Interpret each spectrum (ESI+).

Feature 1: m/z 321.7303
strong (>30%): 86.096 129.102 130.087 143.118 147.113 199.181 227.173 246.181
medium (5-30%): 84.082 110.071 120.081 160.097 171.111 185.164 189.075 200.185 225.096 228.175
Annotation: By mass alone: 120.081 C8H10N+, 110.071 C5H8N3+, 86.096 C5H12N+. Possible markers: 86.096 (leucine or isoleucine immonium). Retention 3.7 min.

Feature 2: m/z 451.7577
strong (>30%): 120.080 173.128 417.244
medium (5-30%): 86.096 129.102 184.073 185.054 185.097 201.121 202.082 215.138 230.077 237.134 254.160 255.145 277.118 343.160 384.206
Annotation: By mass alone: 129.102 C6H13N2O+, 86.096 C5H12N+. Retention 3.7 min.

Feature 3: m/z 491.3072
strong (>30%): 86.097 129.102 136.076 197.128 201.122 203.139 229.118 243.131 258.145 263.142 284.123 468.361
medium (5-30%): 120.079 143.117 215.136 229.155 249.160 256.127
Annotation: Best ion formula, uncertain: C22H43N4O8+. This ion alone may not settle the call. Retention 3.7 min.
Fragment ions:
- 86.097 C5H12N+
- 129.102 C6H13N2O+
- 136.076 C8H10NO+
- 143.117 C7H15N2O+
- 197.128 C10H17N2O2+
- 201.122 C9H17N2O3+
- 203.139 C9H19N2O3+
- 229.118 C10H17N2O4+
- 229.155 C11H21N2O3+
- 249.160 C14H21N2O2+
- 258.145 C11H20N3O4+
- 263.142 C19H19O+

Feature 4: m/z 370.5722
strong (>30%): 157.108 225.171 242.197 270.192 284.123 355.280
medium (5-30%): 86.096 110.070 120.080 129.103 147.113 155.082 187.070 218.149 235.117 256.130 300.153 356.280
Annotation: By mass alone: 147.113 C6H15N2O2+, 120.080 C8H10N+, 110.070 C5H8N3+, 86.096 C5H12N+. Possible markers: 120.080 (phenylalanine immonium), 110.070 (histidine immonium), 86.096 (leucine or isoleucine immonium). Retention 3.7 min.

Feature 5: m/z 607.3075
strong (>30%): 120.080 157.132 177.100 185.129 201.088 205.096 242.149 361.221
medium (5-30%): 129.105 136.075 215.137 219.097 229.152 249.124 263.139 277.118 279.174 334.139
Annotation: Likely formula C28H42N6O9 ([M+H]+, ion C28H43N6O9+). Retention 3.7 min.
Fragment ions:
- 120.080 C8H10N+
- 136.075 C8H10NO+
- 157.132 C8H17N2O+
- 177.100 C8H11N5+•
- 185.129 C9H17N2O2+
- 201.088 C9H9N6+
- 205.096 C11H13N2O2+
- 219.097 C8H15N2O5+
- 242.149 C11H20N3O3+
- 249.124 C13H17N2O3+
- 263.139 C14H19N2O3+
- 279.174 C20H23O+
- 334.139 C16H20N3O5+
- 361.221 C18H33O7+
Structure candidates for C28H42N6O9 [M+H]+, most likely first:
- CC(C)CC(NC(=O)C(C)N)C(=O)NCC(=O)NC(Cc1ccccc1)C(=O)NC(CCC(=O)O)C(=O)NC(C)C(=O)O (in silico): 0.11
- none of these: 0.89

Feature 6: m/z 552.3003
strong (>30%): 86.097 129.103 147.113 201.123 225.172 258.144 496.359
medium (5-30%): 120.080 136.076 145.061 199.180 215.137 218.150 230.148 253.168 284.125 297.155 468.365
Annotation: Best ion formula, uncertain: C26H42N5O8+. Retention 3.7 min.
Fragment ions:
- 86.097 C5H12N+
- 120.080 C8H10N+
- 136.076 C8H10NO+
- 145.061 C5H9N2O3+
- 147.113 C6H15N2O2+
- 199.180 C11H23N2O+
- 201.123 C9H17N2O3+
- 218.150 C9H20N3O3+
- 230.148 C10H20N3O3+
- 253.168 C17H21N2+
- 258.144 C11H20N3O4+

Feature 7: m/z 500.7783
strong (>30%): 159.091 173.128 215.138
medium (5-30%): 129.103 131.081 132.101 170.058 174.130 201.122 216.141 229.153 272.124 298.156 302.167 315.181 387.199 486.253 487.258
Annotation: By mass alone: 131.081 C5H11N2O2+, 129.103 C6H13N2O+. Retention 3.7 min.

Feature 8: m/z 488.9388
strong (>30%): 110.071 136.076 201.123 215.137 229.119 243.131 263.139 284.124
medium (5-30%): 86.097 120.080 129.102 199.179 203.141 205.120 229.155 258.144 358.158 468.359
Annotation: By mass alone: 136.076 C8H10NO+, 129.102 C6H13N2O+, 120.080 C8H10N+, 86.097 C5H12N+. Possible markers: 136.076 (tyrosine immonium), 120.080 (phenylalanine immonium), 86.097 (leucine or isoleucine immonium). Retention 3.7 min.

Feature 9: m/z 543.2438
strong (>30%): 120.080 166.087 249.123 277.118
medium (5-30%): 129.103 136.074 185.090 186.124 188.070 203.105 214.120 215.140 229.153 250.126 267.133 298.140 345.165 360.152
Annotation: Likely formula C27H34N4O8 ([M+H]+, ion C27H35N4O8+). Retention 3.7 min.
Fragment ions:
- 120.080 C8H10N+
- 129.103 C6H13N2O+
- 166.087 C9H12NO2+
- 186.124 C8H16N3O2+
- 188.070 C11H10NO2+
- 203.105 C11H13N3O+•
- 215.140 C10H19N2O3+
- 229.153 C11H21N2O3+
- 249.123 C13H17N2O3+
- 267.133 C13H19N2O4+
- 277.118 C14H17N2O4+
- 298.140 C13H20N3O5+
- 345.165 C15H25N2O7+
- 360.152 C15H24N2O8+•
Structure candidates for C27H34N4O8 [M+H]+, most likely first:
- CC(O)C(NC(=O)C(CCC(=O)O)NC(=O)C(N)Cc1ccccc1)C(=O)NC(Cc1ccccc1)C(=O)O (in silico): 0.13
- none of these: 0.87

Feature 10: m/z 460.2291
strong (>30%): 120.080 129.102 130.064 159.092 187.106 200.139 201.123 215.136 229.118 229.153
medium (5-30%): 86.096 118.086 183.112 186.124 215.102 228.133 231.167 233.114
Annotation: By mass alone: 129.102 C6H13N2O+, 120.080 C8H10N+, 118.086 C5H12NO2+, 86.096 C5H12N+. Possible markers: 120.080 (phenylalanine immonium), 86.096 (leucine or isoleucine immonium). Retention 3.7 min.

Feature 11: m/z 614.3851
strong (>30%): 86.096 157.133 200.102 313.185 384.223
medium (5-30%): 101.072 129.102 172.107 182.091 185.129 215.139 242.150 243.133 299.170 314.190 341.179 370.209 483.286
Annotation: [M+H]+ of C28H51N7O8; a weak lead is CCC(C)C(NC(=O)C(NC(=O)C(C)NC(=O)C(C)N)C(C)C)C(=O)NC(CCC(N)=O)C(=O)NC(CC(C)C)C(=O)O or something close to it. Class: Carboxylic acids and derivatives. Retention 3.7 min.
Fragment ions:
- 86.096 C5H12N+
- 101.072 C4H9N2O+
- 129.102 C6H13N2O+
- 157.133 C8H17N2O+
- 182.091 C6H10N6O+•
- 200.102 C8H14N3O3+
- 215.139 C10H19N2O3+
- 242.150 C11H20N3O3+
- 243.133 C11H19N2O4+
- 384.223 C17H30N5O5+
- 483.286 C26H37N5O4+•

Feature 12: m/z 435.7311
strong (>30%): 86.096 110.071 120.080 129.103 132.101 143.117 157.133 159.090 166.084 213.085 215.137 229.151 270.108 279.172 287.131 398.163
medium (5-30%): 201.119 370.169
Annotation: By mass alone: 110.071 C5H8N3+, 86.096 C5H12N+. Possible markers: 110.071 (histidine immonium), 86.096 (leucine or isoleucine immonium). Retention 3.7 min.

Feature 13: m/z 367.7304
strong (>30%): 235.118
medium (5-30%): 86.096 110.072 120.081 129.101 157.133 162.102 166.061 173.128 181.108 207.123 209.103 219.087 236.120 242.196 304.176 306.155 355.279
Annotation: By mass alone: 162.102 C9H12N3+, 120.081 C8H10N+, 86.096 C5H12N+. Possible markers: 86.096 (leucine or isoleucine immonium). Retention 3.7 min.

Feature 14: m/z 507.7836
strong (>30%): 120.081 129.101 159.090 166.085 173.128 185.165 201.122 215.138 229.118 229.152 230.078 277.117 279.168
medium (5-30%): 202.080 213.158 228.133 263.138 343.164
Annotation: By mass alone: 120.081 C8H10N+. Possible markers: 120.081 (phenylalanine immonium). Retention 3.7 min.

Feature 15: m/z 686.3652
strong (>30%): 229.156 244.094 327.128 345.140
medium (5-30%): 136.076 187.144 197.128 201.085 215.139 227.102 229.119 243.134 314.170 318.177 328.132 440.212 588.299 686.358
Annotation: Unassigned. Retention 3.7 min.

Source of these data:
Organism or sample type: Homo sapiens
Instrument: maXis
Study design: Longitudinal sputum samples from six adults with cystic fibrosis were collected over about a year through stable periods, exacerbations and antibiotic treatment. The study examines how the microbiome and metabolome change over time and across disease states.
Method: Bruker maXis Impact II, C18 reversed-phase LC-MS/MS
Clinical group: cystic fibrosis
Extract: ethyl acetate and methanol
Material: sputum
Study: Longitudinal CF Sputum Samples
MassIVE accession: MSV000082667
